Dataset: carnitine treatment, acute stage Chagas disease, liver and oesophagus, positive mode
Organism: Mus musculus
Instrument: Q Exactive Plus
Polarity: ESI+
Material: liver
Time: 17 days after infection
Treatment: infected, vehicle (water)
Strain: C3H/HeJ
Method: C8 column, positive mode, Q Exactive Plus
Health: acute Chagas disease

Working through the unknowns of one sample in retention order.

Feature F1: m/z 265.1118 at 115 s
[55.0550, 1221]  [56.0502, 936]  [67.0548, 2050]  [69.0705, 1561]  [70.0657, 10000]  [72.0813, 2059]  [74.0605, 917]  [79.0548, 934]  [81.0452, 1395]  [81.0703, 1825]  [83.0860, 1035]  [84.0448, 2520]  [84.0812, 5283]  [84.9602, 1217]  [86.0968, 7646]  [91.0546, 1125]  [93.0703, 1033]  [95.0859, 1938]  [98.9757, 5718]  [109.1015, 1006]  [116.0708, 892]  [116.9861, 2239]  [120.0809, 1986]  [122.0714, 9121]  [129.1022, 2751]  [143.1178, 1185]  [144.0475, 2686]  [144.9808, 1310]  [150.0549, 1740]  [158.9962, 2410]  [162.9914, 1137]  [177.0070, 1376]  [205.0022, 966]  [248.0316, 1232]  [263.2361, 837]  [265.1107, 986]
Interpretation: Tentative composition C12H17N4OS+. The call may need more than this one scan.
Peak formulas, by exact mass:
  m/z 265.1107 C12H17N4OS+ precursor
  m/z 144.0475 C6H10NOS+
  m/z 129.1022 C6H13N2O+
  m/z 122.0714 C6H8N3+
  m/z 120.0809 C8H10N+
  m/z 109.1015 C8H13+
  m/z 95.0859 C7H11+
  m/z 93.0703 C7H9+
  m/z 91.0546 C7H7+
  m/z 86.0968 C5H12N+
  m/z 84.0812 C5H10N+
  m/z 84.0448 C4H6NO+
  m/z 83.0860 C6H11+
  m/z 81.0703 C6H9+
  m/z 81.0452 C4H5N2+
  m/z 79.0548 C6H7+
  m/z 74.0605 C3H8NO+
  m/z 72.0813 C4H10N+
  m/z 70.0657 C4H8N+
  m/z 69.0705 C5H9+
  m/z 67.0548 C5H7+
  m/z 56.0502 C3H6N+
  m/z 55.0550 C4H7+

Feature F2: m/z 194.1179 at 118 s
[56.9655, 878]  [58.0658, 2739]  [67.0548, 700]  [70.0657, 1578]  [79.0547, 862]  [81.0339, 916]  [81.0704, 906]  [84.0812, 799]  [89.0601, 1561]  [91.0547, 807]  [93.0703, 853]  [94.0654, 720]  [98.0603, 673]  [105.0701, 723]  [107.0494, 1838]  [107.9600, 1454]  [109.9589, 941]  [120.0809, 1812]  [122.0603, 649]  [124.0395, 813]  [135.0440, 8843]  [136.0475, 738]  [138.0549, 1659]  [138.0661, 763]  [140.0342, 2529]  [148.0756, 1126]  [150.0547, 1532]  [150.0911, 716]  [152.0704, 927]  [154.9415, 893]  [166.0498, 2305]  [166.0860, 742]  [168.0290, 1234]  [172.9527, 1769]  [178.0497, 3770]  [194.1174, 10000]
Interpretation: Ion C11H16NO2+, likely [M+H]+ of C11H15NO2; structure open.
Peak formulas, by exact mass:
  m/z 194.1174 C11H16NO2+ precursor
  m/z 166.0860 C9H12NO2+ loss of C2H4
  m/z 152.0704 C8H10NO2+ loss of C3H6
  m/z 150.0911 C9H12NO+ loss of C2H4O
  m/z 150.0547 C8H8NO2+ loss of C3H8
  m/z 148.0756 C9H10NO+ loss of C2H6O
  m/z 138.0549 C7H8NO2+ loss of C4H8
  m/z 135.0440 C8H7O2+ loss of C3H9N
  m/z 124.0395 C6H6NO2+ loss of C5H10
  m/z 122.0603 C7H8NO+ loss of C4H8O
  m/z 120.0809 C8H10N+ loss of C3H6O2
  m/z 107.0494 C7H7O+ loss of C4H9NO
  m/z 105.0701 C8H9+ loss of C3H7NO2
  m/z 98.0603 C5H8NO+ loss of C6H8O
  m/z 94.0654 C6H8N+
  m/z 93.0703 C7H9+
  m/z 91.0547 C7H7+
  m/z 84.0812 C5H10N+
  m/z 81.0704 C6H9+
  m/z 81.0339 C5H5O+
  m/z 79.0547 C6H7+
  m/z 70.0657 C4H8N+
  m/z 67.0548 C5H7+
  m/z 58.0658 C3H8N+

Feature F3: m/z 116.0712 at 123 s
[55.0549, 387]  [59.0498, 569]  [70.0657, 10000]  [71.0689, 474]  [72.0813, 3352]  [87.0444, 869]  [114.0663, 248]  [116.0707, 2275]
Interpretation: Tentatively Proline, O=C(O)C1CCCN1 (C5H9NO2, [M+H]+). Class: Carboxylic acids and derivatives.
Possible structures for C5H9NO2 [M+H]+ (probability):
  Proline, O=C(O)C1CCCN1 0.68
  2-imino-3-methylbutanoic acid, CC(C)C(=N)C(=O)O 0.04
  2-(prop-1-enylamino)acetic acid, CC=CNCC(=O)O 0.03
  none of these 0.25
Peak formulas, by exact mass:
  m/z 116.0707 C5H10NO2+ precursor
  m/z 87.0444 C4H7O2+ loss of CH3N
  m/z 72.0813 C4H10N+ loss of CO2
  m/z 70.0657 C4H8N+ loss of CH2O2
  m/z 59.0498 C3H7O+ loss of C2H3NO

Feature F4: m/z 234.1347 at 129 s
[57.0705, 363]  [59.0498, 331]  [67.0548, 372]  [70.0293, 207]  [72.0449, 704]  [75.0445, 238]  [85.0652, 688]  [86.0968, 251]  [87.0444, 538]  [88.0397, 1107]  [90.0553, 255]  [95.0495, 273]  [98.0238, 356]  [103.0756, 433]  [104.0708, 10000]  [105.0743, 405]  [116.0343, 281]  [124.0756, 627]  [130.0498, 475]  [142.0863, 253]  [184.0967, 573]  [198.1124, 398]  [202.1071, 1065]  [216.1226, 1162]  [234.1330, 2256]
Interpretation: Tentatively Methyl pantothenate, COC(=O)CCNC(=O)C(O)C(C)(C)CO (C10H19NO5, [M+H]+). Class: Carboxylic acids and derivatives.
Possible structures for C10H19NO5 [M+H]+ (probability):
  Methyl pantothenate, COC(=O)CCNC(=O)C(O)C(C)(C)CO 0.65
  none of these 0.35
Peak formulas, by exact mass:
  m/z 234.1330 C10H20NO5+ precursor
  m/z 216.1226 C10H18NO4+ loss of H2O
  m/z 202.1071 C9H16NO4+ loss of CH4O
  m/z 184.0967 C9H14NO3+ loss of CH6O2
  m/z 130.0498 C5H8NO3+
  m/z 124.0756 C7H10NO+
  m/z 104.0708 C4H10NO2+
  m/z 103.0756 C5H11O2+
  m/z 88.0397 C3H6NO2+
  m/z 87.0444 C4H7O2+
  m/z 85.0652 C5H9O+
  m/z 72.0449 C3H6NO+

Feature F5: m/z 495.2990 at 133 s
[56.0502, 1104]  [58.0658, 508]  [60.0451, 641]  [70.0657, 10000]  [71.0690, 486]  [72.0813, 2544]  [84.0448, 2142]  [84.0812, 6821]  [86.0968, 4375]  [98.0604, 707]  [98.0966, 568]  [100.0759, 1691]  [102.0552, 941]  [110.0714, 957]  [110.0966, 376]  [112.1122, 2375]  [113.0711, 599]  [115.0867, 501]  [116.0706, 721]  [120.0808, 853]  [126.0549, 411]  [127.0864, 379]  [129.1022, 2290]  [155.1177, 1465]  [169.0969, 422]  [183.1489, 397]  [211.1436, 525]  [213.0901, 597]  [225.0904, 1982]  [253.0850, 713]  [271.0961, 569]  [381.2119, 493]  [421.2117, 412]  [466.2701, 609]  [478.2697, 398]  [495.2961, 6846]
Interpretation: Ion C28H39N4O4+, likely [M+H]+ of C28H38N4O4; structure open.
Possible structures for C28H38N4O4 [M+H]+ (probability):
  O=C1CC2NCCCNCCCCN(CCCN1)C(=O)CCc1ccc(O)c(c1)Oc1ccc2cc1 (in silico) 0.17
  none of these 0.83
Peak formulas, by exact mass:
  m/z 495.2961 C28H39N4O4+ precursor
  m/z 466.2701 C27H36N3O4+ loss of CH3N
  m/z 421.2117 C25H29N2O4+ loss of C3H10N2
  m/z 225.0904 C13H11N3O+•
  m/z 211.1436 C11H19N2O2+
  m/z 169.0969 C8H13N2O2+
  m/z 155.1177 C8H15N2O+
  m/z 129.1022 C6H13N2O+
  m/z 126.0549 C6H8NO2+
  m/z 120.0808 C8H10N+
  m/z 116.0706 C5H10NO2+
  m/z 115.0867 C5H11N2O+
  m/z 113.0711 C5H9N2O+
  m/z 112.1122 C7H14N+
  m/z 110.0714 C5H8N3+
  m/z 102.0552 C4H8NO2+
  m/z 100.0759 C5H10NO+
  m/z 98.0966 C6H12N+
  m/z 98.0604 C5H8NO+
  m/z 86.0968 C5H12N+
  m/z 84.0812 C5H10N+
  m/z 84.0448 C4H6NO+
  m/z 72.0813 C4H10N+
  m/z 70.0657 C4H8N+
  m/z 60.0451 C2H6NO+
  m/z 58.0658 C3H8N+
  m/z 56.0502 C3H6N+

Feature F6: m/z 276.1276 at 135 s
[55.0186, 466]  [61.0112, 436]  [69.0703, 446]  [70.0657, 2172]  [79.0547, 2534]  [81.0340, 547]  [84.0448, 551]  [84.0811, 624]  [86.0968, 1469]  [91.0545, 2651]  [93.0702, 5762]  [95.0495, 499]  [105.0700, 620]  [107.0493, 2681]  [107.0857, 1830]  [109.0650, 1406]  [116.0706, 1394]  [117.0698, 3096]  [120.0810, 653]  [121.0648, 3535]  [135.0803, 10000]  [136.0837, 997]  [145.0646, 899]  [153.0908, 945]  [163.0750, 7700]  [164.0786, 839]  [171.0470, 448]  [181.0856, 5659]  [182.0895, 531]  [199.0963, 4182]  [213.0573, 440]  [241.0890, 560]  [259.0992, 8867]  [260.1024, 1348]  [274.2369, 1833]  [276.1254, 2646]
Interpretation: Tentative composition C12H22NO4S+.
Peak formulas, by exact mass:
  m/z 276.1254 C12H22NO4S+ precursor
  m/z 241.0890 C12H17O3S+ loss of H2O + NH3
  m/z 199.0963 C10H15O4+ loss of C2H7NS
  m/z 181.0856 C10H13O3+ loss of C2H9NOS
  m/z 171.0470 C8H11O2S+
  m/z 163.0750 C10H11O2+
  m/z 153.0908 C9H13O2+
  m/z 145.0646 C10H9O+
  m/z 135.0803 C9H11O+
  m/z 121.0648 C8H9O+
  m/z 117.0698 C9H9+
  m/z 109.0650 C7H9O+
  m/z 107.0857 C8H11+
  m/z 107.0493 C7H7O+
  m/z 105.0700 C8H9+
  m/z 95.0495 C6H7O+
  m/z 93.0702 C7H9+
  m/z 91.0545 C7H7+
  m/z 81.0340 C5H5O+
  m/z 79.0547 C6H7+
  m/z 69.0703 C5H9+
  m/z 61.0112 C2H5S+
  m/z 55.0186 C3H3O+

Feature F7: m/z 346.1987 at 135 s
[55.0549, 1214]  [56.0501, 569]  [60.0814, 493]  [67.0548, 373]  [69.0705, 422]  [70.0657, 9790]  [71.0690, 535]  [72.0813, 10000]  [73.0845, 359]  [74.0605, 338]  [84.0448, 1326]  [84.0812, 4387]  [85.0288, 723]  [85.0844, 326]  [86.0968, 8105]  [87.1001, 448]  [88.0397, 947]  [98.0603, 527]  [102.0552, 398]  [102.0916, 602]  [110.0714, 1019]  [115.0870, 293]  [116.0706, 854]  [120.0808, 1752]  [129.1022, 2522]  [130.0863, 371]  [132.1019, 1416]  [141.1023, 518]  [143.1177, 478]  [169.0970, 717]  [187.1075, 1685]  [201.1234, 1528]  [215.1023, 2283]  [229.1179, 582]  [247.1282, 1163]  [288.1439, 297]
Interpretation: Tentative composition C15H28N3O6+.
Peak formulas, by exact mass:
  m/z 247.1282 C10H19N2O5+ loss of C5H9NO
  m/z 229.1179 C10H17N2O4+
  m/z 215.1023 C9H15N2O4+
  m/z 201.1234 C9H17N2O3+
  m/z 187.1075 C8H15N2O3+
  m/z 169.0970 C8H13N2O2+
  m/z 143.1177 C7H15N2O+
  m/z 141.1023 C7H13N2O+
  m/z 132.1019 C6H14NO2+
  m/z 129.1022 C6H13N2O+
  m/z 120.0808 C8H10N+
  m/z 116.0706 C5H10NO2+
  m/z 110.0714 C5H8N3+
  m/z 102.0916 C5H12NO+
  m/z 98.0603 C5H8NO+
  m/z 88.0397 C3H6NO2+
  m/z 86.0968 C5H12N+
  m/z 85.0288 C4H5O2+
  m/z 84.0812 C5H10N+
  m/z 84.0448 C4H6NO+
  m/z 72.0813 C4H10N+
  m/z 70.0657 C4H8N+
  m/z 69.0705 C5H9+
  m/z 60.0814 C3H10N+
  m/z 56.0501 C3H6N+
  m/z 55.0549 C4H7+

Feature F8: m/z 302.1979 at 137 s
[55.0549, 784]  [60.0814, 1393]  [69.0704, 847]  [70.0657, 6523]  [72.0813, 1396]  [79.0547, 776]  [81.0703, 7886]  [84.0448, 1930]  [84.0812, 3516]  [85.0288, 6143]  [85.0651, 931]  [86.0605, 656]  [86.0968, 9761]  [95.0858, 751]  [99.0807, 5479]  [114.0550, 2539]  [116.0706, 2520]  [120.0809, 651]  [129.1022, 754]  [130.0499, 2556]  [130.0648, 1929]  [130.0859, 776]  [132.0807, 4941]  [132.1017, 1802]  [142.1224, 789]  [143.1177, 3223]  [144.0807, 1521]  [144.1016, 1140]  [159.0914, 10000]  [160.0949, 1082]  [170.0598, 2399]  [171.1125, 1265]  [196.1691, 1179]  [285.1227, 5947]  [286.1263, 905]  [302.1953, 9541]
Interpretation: Small ions: 159.0914 C10H11N2+, 130.0499 C5H8NO3+, 116.0706 C5H10NO2+, 114.0550 C5H8NO2+, 99.0807 C6H11O+, 95.0858 C7H11+, 86.0968 C5H12N+, 86.0605 C4H8NO+, 85.0651 C5H9O+, 85.0288 C4H5O2+, 84.0812 C5H10N+, 84.0448 C4H6NO+, 81.0703 C6H9+, 79.0547 C6H7+, 72.0813 C4H10N+, 70.0657 C4H8N+, 69.0704 C5H9+, 60.0814 C3H10N+, 55.0549 C4H7+. Often a marker: 159.0914 (tryptophan immonium), 86.0968 (leucine or isoleucine immonium), 85.0288 (the acylcarnitine marker); isomers are possible.

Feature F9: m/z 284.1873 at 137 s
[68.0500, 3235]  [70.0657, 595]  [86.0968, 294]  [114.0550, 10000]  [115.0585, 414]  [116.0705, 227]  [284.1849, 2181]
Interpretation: Small ions: 114.0550 C5H8NO2+, 70.0657 C4H8N+, 68.0500 C4H6N+.

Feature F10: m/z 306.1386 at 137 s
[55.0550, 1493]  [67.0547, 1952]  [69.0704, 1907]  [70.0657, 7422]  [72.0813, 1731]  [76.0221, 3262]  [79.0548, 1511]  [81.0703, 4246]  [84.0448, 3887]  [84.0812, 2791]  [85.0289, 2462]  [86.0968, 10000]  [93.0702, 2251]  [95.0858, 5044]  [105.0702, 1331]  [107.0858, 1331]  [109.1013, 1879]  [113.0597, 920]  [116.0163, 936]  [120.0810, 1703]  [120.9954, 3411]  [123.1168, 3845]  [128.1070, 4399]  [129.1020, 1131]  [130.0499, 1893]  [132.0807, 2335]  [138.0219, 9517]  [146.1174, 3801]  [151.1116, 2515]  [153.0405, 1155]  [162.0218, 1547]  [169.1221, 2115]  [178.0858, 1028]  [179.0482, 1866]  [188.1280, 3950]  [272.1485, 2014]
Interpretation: Small ions: 132.0807 C9H10N+, 130.0499 C5H8NO3+, 123.1168 C9H15+, 120.0810 C8H10N+, 109.1013 C8H13+, 107.0858 C8H11+, 105.0702 C8H9+, 95.0858 C7H11+, 93.0702 C7H9+, 86.0968 C5H12N+, 85.0289 C4H5O2+, 84.0812 C5H10N+, 84.0448 C4H6NO+, 81.0703 C6H9+, 79.0548 C6H7+, 72.0813 C4H10N+, 70.0657 C4H8N+, 69.0704 C5H9+, 67.0547 C5H7+, 55.0550 C4H7+. Often a marker: 120.0810 (phenylalanine immonium), 86.0968 (leucine or isoleucine immonium), 84.0812 (lysine or pipecolate immonium); isomers are possible.

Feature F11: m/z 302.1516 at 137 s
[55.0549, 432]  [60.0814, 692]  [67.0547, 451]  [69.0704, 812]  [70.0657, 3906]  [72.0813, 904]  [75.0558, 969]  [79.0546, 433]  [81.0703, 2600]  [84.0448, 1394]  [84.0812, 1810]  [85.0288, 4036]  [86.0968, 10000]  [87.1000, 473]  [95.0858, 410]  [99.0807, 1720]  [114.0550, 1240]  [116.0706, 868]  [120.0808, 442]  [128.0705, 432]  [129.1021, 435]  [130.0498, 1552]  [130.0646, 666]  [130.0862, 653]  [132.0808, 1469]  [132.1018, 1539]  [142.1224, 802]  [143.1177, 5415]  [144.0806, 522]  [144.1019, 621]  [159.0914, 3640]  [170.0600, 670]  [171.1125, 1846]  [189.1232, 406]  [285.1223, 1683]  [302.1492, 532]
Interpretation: Candidate ion formulas, none certain: C13H24N3O3S+, score 0.54. If right, neutral C13H23N3O3S, [M+H]+. Assuming C13H24N3O3S+: peaks explained: 189.1232 C8H17N2O3+, 171.1125 C8H15N2O2+, 170.0600 C3H12N3O3S+, 159.0914 C10H11N2+, 144.1019 C7H14NO2+, 144.0806 C10H10N+, 143.1177 C7H15N2O+, 142.1224 C8H16NO+, 132.1018 C6H14NO2+, 132.0808 C9H10N+, 130.0862 C6H12NO2+, 130.0646 C9H8N+, 130.0498 C5H8NO3+, 129.1021 C6H13N2O+, 128.0705 C6H10NO2+, 120.0808 C8H10N+, 116.0706 C5H10NO2+, 114.0550 C5H8NO2+, 99.0807 C6H11O+, 95.0858 C7H11+, 86.0968 C5H12N+, 85.0288 C4H5O2+, 84.0812 C5H10N+, 84.0448 C4H6NO+, 81.0703 C6H9+, 79.0546 C6H7+, 75.0558 C2H7N2O+, 72.0813 C4H10N+, 70.0657 C4H8N+, 69.0704 C5H9+, 67.0547 C5H7+, 60.0814 C3H10N+, 55.0549 C4H7+.

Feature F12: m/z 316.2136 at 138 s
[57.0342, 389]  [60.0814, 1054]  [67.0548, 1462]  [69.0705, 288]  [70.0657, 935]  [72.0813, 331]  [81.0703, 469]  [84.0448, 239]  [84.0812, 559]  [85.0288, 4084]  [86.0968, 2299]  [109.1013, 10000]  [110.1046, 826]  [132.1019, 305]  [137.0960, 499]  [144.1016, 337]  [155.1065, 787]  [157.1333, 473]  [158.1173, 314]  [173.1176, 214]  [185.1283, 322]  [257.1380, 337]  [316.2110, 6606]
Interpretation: Small ions: 109.1013 C8H13+, 86.0968 C5H12N+, 85.0288 C4H5O2+, 84.0812 C5H10N+, 70.0657 C4H8N+, 67.0548 C5H7+, 60.0814 C3H10N+. Often a marker: 86.0968 (leucine or isoleucine immonium), 85.0288 (the acylcarnitine marker); isomers are possible.

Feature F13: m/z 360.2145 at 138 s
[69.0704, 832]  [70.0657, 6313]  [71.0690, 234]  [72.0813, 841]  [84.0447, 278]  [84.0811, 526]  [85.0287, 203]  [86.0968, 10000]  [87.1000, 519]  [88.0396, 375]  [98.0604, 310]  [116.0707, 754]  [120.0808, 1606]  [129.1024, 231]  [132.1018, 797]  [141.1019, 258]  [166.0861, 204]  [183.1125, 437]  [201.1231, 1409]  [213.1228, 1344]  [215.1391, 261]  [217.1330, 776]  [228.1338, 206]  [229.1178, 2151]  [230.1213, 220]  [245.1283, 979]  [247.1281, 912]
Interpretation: Tentatively Leu-Asp-Ile, CCC(C)C(NC(=O)C(CC(=O)O)NC(=O)C(N)CC(C)C)C(=O)O or a related isomer (C16H29N3O6, [M+H]+).
Possible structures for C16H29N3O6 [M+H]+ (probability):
  Ile-Asp-Ile, CCC(C)C(N)C(=O)NC(CC(=O)O)C(=O)NC(C(=O)O)C(C)CC 0.13
  Leu-Asp-Ile, CCC(C)C(NC(=O)C(CC(=O)O)NC(=O)C(N)CC(C)C)C(=O)O 0.08
  Ile-Asp-Leu, CCC(C)C(N)C(=O)NC(CC(=O)O)C(=O)NC(CC(C)C)C(=O)O 0.06
  Leu-Asp-Leu, CC(C)CC(N)C(=O)NC(CC(=O)O)C(=O)NC(CC(C)C)C(=O)O 0.06
  none of these 0.67
Peak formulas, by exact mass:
  m/z 245.1283 C14H17N2O2+
  m/z 229.1178 C10H17N2O4+
  m/z 217.1330 C13H17N2O+
  m/z 213.1228 C10H17N2O3+
  m/z 201.1231 C9H17N2O3+
  m/z 183.1125 C9H15N2O2+
  m/z 132.1018 C6H14NO2+
  m/z 120.0808 C8H10N+
  m/z 116.0707 C5H10NO2+
  m/z 86.0968 C5H12N+
  m/z 84.0811 C5H10N+
  m/z 72.0813 C4H10N+
  m/z 70.0657 C4H8N+
  m/z 69.0704 C5H9+

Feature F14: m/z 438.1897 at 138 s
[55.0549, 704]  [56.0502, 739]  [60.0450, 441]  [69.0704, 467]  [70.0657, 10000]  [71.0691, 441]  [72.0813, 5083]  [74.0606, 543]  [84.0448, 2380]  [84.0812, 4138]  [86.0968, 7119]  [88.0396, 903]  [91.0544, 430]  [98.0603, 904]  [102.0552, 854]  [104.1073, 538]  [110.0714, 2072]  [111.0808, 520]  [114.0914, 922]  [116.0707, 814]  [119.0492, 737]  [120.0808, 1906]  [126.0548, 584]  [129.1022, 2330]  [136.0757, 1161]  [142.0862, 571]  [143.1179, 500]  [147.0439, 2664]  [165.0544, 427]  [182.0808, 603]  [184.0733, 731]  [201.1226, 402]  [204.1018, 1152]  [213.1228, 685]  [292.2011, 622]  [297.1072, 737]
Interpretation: Candidate ion formulas, none certain: C17H32N3O8S+, score 0.12. Small ions: 120.0808 C8H10N+, 116.0707 C5H10NO2+, 111.0808 C7H11O+, 110.0714 C5H8N3+, 104.1073 C5H14NO+, 102.0552 C4H8NO2+, 98.0603 C5H8NO+, 88.0396 C3H6NO2+, 86.0968 C5H12N+, 84.0812 C5H10N+, 84.0448 C4H6NO+, 74.0606 C3H8NO+, 72.0813 C4H10N+, 70.0657 C4H8N+, 56.0502 C3H6N+, 55.0549 C4H7+. Often a marker: 120.0808 (phenylalanine immonium), 110.0714 (histidine immonium), 84.0812 (lysine or pipecolate immonium); isomers are possible.

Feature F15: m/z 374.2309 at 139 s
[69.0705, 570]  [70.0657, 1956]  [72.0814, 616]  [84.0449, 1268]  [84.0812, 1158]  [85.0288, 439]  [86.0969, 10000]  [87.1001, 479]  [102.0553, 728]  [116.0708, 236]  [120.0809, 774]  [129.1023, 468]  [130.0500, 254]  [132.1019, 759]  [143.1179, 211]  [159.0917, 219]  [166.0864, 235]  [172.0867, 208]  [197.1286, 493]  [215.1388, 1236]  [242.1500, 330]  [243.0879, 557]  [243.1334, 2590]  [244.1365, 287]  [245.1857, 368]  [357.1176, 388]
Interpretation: Small ions: 120.0809 C8H10N+, 102.0553 C4H8NO2+, 86.0969 C5H12N+, 84.0812 C5H10N+, 84.0449 C4H6NO+, 72.0814 C4H10N+, 70.0657 C4H8N+, 69.0705 C5H9+. Often a marker: 86.0969 (leucine or isoleucine immonium), 70.0657 (proline immonium); isomers are possible.

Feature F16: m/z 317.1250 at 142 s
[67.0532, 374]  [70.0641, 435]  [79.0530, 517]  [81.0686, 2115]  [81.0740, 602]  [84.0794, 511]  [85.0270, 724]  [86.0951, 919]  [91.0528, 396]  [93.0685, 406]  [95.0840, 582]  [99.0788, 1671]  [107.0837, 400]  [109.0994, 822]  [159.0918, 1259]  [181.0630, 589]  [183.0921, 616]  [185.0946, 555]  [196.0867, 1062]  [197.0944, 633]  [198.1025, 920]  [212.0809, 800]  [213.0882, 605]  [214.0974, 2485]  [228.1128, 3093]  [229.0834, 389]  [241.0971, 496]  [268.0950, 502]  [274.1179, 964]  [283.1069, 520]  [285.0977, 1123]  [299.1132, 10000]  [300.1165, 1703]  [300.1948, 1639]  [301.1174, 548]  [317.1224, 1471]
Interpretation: Tentative composition C15H17N4O4+. A better scan would help confirm this.
Peak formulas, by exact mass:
  m/z 317.1224 C15H17N4O4+ precursor
  m/z 299.1132 C15H15N4O3+ loss of H2O
  m/z 285.0977 C14H13N4O3+ loss of CH4O
  m/z 241.0971 C14H13N2O2+ loss of CH4N2O2
  m/z 228.1128 C13H14N3O+ loss of C2H3NO3
  m/z 214.0974 C12H12N3O+
  m/z 213.0882 C9H13N2O4+
  m/z 198.1025 C12H12N3+
  m/z 196.0867 C12H10N3+
  m/z 183.0921 C12H11N2+
  m/z 159.0918 C10H11N2+
